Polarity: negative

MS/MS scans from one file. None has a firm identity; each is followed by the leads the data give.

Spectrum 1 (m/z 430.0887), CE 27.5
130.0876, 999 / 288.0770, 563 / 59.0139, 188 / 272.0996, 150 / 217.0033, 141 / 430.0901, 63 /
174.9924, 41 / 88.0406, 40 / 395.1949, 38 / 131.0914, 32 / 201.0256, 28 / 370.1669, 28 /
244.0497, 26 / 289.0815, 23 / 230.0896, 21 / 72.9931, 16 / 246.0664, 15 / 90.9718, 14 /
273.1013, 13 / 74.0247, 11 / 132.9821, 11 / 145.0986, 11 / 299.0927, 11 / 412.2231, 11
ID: Fragments with one fitting formula: 130.0876 C6H12NO2-, 59.0139 C2H3O2-.

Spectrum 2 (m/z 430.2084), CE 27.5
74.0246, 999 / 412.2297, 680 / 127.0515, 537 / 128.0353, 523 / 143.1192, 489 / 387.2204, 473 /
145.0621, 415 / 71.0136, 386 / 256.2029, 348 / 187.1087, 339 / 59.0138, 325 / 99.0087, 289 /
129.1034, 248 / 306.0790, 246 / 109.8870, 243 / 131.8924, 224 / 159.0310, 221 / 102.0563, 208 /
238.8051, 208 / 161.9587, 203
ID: Best ion formula, uncertain: C20H32NO9-.

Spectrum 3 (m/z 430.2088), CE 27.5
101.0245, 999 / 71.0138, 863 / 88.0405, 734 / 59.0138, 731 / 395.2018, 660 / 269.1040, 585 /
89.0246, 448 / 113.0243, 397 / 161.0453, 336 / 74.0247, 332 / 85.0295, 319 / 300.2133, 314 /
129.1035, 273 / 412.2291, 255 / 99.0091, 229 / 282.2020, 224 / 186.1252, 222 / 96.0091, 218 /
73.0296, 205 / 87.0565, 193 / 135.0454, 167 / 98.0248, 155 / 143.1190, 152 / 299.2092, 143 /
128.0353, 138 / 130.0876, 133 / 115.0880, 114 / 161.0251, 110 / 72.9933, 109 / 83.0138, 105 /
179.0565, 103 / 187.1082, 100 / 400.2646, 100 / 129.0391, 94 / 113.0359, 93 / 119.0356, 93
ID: Best ion formula, uncertain: C20H32NO9-. Estimated probability 0.61.
Peak formulas, by exact mass: 59.0138: C2H3O2-; 71.0138: C3H3O2-; 72.9933: C2HO3-; 73.0296: C3H5O2-; 74.0247: C2H4NO2-; 83.0138: C4H3O2-; 85.0295: C4H5O2-; 88.0405: C3H6NO2-; 89.0246: C3H5O3-; 96.0091: C4H2NO2-; 98.0248: C4H4NO2-; 99.0091: C4H3O3-; 101.0245: C4H5O3-; 113.0243: C5H5O3-; 119.0356: C4H7O4-; 128.0353: C5H6NO3-; 130.0876: C6H12NO2-; 135.0454: C8H7O2-; 161.0251: C9H5O3-; 161.0453: C6H9O5-; 179.0565: C6H11O6-; 269.1040: C13H17O6-

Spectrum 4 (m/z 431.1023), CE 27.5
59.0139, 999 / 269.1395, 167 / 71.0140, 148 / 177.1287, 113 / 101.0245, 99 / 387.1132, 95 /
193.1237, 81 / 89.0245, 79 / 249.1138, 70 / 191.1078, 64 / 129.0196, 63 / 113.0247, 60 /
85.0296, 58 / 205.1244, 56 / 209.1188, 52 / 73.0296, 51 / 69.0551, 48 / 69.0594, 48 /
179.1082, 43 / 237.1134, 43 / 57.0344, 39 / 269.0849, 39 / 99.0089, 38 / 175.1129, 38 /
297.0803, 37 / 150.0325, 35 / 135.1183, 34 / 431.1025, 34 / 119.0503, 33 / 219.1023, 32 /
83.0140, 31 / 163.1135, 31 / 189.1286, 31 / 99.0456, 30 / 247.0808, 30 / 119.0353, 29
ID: Tentative formulas, best first: C18H23O10S- 0.80; C18H25O8P2- 0.17. The first would be C18H24O10S as [M-H]-. Assuming C18H23O10S-: fragments: 387.1132 C17H23O8S-, 269.1395 C14H21O5-, 249.1138 C14H17O4-, 237.1134 C13H17O4-, 209.1188 C12H17O3-, 205.1244 C13H17O2-, 193.1237 C12H17O2-, 191.1078 C12H15O2-, 179.1082 C11H15O2-, 177.1287 C12H17O-, 129.0196 C5H5O4-, 113.0247 C5H5O3-, 101.0245 C4H5O3-, 89.0245 C3H5O3-, 85.0296 C4H5O2-, 73.0296 C3H5O2-, 71.0140 C3H3O2-, 59.0139 C2H3O2-.

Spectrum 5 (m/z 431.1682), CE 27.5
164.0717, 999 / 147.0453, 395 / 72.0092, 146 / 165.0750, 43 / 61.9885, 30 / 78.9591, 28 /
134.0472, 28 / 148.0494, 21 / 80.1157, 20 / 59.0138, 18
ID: Fragments with one fitting formula: 72.0092 C2H2NO2-.

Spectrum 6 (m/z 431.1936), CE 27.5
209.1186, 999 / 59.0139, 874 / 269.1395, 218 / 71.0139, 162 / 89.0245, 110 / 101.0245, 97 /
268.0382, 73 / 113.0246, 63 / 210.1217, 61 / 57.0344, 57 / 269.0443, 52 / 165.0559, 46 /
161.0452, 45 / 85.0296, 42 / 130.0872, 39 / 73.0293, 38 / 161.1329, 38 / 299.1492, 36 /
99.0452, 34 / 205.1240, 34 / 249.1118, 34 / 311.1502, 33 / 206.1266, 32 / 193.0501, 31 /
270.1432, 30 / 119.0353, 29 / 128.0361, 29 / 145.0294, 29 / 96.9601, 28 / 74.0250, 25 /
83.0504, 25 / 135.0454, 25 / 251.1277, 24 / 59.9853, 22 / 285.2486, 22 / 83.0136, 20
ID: Ion C20H31O10-, likely [M+CH3COO]- of C18H28O8; structure open. Estimated probability 0.81.
Peak formulas, by exact mass: 57.0344: C3H5O-; 59.0139: C2H3O2-; 71.0139: C3H3O2-; 85.0296: C4H5O2-; 89.0245: C3H5O3-; 101.0245: C4H5O3-; 113.0246: C5H5O3-; 161.0452: C6H9O5-; 165.0559: C9H9O3-; 209.1186: C12H17O3-; 269.1395: C14H21O5-

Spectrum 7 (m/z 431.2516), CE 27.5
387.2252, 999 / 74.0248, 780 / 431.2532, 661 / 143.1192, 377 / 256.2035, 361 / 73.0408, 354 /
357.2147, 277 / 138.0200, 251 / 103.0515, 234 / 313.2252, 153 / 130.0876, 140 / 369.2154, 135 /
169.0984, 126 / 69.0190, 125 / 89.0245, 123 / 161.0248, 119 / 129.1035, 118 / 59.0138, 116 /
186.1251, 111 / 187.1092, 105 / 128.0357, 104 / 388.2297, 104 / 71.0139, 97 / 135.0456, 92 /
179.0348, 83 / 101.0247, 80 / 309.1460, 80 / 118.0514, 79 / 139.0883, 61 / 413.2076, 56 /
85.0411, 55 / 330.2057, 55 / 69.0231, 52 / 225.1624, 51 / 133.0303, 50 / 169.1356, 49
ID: Best ion formula, uncertain: C19H35N4O7-. Estimated probability 0.58.
Peak formulas, by exact mass: 59.0138: C2H3O2-; 71.0139: C3H3O2-; 73.0408: C2H5N2O-; 74.0248: C2H4NO2-; 85.0411: C3H5N2O-; 89.0245: C3H5O3-; 101.0247: C4H5O3-; 103.0515: C3H7N2O2-; 118.0514: C4H8NO3-; 128.0357: C5H6NO3-; 129.1035: C6H13N2O-; 130.0876: C6H12NO2-; 133.0303: C8H5O2-; 135.0456: C8H7O2-; 138.0200: C6H4NO3-; 139.0883: C7H11N2O-; 143.1192: C7H15N2O-; 161.0248: C9H5O3-; 169.0984: C8H13N2O2-; 169.1356: C9H17N2O-; 179.0348: C9H7O4-; 186.1251: C8H16N3O2-; 187.1092: C8H15N2O3-; 225.1624: C12H21N2O2-; 256.2035: C13H26N3O2-; 313.2252: C15H29N4O3-; 357.2147: C16H29N4O5-; 369.2154: C17H29N4O5-; 387.2252: C17H31N4O6-; 431.2532: precursor

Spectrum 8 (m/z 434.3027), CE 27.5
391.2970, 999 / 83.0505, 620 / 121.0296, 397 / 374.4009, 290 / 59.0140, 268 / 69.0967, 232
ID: Best ion formula, uncertain: C24H40N3O4-. Estimated probability 0.51.
Peak formulas, by exact mass: 59.0140: C2H3O2-; 83.0505: C5H7O-; 121.0296: C7H5O2-; 391.2970: C23H39N2O3-

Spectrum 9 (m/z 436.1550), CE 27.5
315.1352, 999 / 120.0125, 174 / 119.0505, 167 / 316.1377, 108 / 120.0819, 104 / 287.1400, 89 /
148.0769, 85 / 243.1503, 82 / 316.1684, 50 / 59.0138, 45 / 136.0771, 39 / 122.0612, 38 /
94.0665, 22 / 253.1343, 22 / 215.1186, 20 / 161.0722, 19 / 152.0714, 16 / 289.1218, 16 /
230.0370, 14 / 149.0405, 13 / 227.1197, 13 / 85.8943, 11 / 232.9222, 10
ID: Tentative formulas, best first: C20H26N3O6S- 0.81. The first would be C20H27N3O6S as [M-H]-. Assuming C20H26N3O6S-: fragments: 315.1352 C17H19N2O4-, 287.1400 C16H19N2O3-, 243.1503 C15H19N2O-, 148.0769 C9H10NO-, 120.0819 C8H10N-, 120.0125 C3H6NO2S-, 119.0505 C8H7O-, 59.0138 C2H3O2-.

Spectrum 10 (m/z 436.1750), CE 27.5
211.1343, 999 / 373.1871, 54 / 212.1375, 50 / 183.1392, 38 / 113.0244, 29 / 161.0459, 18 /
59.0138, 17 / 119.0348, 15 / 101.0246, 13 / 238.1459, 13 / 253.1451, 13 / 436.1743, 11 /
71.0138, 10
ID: Tentative formulas, best first: C19H31ClNO8- 0.08.

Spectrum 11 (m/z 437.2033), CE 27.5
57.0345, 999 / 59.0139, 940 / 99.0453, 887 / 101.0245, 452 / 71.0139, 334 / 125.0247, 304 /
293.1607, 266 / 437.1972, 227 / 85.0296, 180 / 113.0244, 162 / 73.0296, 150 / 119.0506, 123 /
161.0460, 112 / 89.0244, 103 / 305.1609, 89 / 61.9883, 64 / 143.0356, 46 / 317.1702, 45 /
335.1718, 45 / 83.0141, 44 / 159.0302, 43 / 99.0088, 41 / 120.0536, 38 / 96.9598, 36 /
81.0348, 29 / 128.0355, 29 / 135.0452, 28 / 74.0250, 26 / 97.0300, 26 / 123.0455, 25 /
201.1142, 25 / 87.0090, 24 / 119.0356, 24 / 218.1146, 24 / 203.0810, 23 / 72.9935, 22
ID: [M-H]- of C19H34O11; a weak lead is CC(CC(O)C(C)C)OC1OC(COC(=O)CC(C)(O)CC(=O)O)C(O)C(O)C1O or something close to it. Estimated probability 0.50.
Peak formulas, by exact mass: 57.0345: C3H5O-; 59.0139: C2H3O2-; 71.0139: C3H3O2-; 73.0296: C3H5O2-; 83.0141: C4H3O2-; 85.0296: C4H5O2-; 89.0244: C3H5O3-; 99.0088: C4H3O3-; 99.0453: C5H7O2-; 101.0245: C4H5O3-; 113.0244: C5H5O3-; 119.0506: C8H7O-; 125.0247: C6H5O3-; 143.0356: C6H7O4-; 159.0302: C6H7O5-; 161.0460: C6H9O5-; 293.1607: C13H25O7-; 305.1609: C14H25O7-; 335.1718: C15H27O8-

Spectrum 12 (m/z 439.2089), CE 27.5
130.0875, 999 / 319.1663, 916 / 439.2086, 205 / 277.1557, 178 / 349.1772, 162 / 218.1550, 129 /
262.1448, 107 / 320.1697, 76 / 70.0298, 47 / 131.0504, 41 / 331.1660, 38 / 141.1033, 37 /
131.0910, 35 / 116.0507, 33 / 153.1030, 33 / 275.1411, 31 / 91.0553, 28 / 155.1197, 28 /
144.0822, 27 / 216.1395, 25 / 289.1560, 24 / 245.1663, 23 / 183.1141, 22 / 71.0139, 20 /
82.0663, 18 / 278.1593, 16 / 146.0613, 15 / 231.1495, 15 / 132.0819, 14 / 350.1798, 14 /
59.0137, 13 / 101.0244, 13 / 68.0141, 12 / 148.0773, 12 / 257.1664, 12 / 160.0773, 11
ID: Mass differences fit C6H10O5 to 277.1557. Tentative formulas, best first: C21H31N2O8- 0.69. The first would be C21H32N2O8 as [M-H]-. Assuming C21H31N2O8-: main product ions: 349.1772 C18H25N2O5-, 319.1663 C17H23N2O4-, 277.1557 C15H21N2O3-, 262.1448 C15H20NO3-, 218.1550 C14H20NO-, 131.0504 C9H7O-, 130.0875 C6H12NO2-, 70.0298 C3H4NO-.

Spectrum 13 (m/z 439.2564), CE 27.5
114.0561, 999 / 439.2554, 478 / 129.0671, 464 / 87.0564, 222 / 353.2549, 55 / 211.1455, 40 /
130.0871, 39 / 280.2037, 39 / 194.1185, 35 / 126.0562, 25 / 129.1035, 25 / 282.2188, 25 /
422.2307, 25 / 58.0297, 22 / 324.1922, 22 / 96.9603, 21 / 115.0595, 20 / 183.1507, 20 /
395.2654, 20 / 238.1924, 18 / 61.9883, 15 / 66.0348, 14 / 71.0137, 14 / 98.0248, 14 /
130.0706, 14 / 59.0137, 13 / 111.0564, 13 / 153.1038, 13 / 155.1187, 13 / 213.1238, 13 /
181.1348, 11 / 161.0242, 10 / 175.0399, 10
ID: Ion C21H35N4O6-, likely [M-H]- of C21H36N4O6; structure open. Estimated probability 0.81.
Peak formulas, by exact mass: 87.0564: C3H7N2O-; 114.0561: C5H8NO2-; 129.0671: C5H9N2O2-; 211.1455: C11H19N2O2-; 439.2554: precursor

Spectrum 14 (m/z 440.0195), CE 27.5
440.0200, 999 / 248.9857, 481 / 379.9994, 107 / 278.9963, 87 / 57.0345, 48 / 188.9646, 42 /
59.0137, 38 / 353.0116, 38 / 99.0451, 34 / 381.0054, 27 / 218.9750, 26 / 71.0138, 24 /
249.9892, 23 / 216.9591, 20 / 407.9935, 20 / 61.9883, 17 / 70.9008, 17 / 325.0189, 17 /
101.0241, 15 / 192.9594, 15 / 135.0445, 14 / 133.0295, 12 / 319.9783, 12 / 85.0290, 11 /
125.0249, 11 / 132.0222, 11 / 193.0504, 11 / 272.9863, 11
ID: Mass differences fit C2H4O2 to 379.9994. Fragments with one fitting formula: 99.0451 C5H7O2-, 59.0137 C2H3O2-, 57.0345 C3H5O-.

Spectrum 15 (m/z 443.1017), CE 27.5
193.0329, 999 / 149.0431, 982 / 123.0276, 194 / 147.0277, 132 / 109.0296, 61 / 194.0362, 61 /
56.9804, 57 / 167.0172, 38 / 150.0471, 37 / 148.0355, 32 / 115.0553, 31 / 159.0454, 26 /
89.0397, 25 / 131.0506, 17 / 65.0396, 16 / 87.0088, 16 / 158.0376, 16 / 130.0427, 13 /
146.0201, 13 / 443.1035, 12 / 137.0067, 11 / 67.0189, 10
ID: Tentative formulas, best first: C19H23O10S- 0.65. The first would be C19H24O10S as [M-H]-. Assuming C19H23O10S-: fragment formulas: 193.0329 C10H9O2S-, 149.0431 C9H9S-, 147.0277 C9H7S-, 123.0276 C7H7S-, 109.0296 C6H5O2-, 56.9804 C2HS-.

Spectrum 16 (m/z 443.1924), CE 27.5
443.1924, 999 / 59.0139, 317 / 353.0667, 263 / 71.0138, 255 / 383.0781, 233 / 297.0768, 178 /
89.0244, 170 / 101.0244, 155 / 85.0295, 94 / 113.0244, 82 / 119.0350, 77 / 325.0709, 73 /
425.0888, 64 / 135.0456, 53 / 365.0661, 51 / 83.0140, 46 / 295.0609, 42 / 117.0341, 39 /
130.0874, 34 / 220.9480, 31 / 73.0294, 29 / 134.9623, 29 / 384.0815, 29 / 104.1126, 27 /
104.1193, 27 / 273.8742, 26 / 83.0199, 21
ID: Ion C21H31O10-, likely [M+HCOO]- of C20H30O8; structure open. Estimated probability 0.83.
Peak formulas, by exact mass: 59.0139: C2H3O2-; 71.0138: C3H3O2-; 73.0294: C3H5O2-; 83.0140: C4H3O2-; 85.0295: C4H5O2-; 89.0244: C3H5O3-; 101.0244: C4H5O3-; 113.0244: C5H5O3-; 117.0341: C8H5O-; 119.0350: C4H7O4-; 135.0456: C8H7O2-; 443.1924: precursor
